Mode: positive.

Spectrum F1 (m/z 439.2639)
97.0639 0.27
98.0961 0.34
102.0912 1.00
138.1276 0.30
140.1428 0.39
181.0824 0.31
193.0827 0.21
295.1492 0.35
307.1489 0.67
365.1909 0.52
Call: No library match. No formula scored well. Fragments with one fitting formula: 140.1428 C9H18N+, 138.1276 C9H16N+, 98.0961 C6H12N+. RT = 282 s

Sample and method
Organism: Homo sapiens
MS platform: LTQ Orbitrap Velos
Sample: time: 48 h; material: primary human airway epithelial cells; method: lipidomics LC-MS/MS positive mode, HSS T3 column, LTQ Orbitrap Velos; treatment: mock infection
Data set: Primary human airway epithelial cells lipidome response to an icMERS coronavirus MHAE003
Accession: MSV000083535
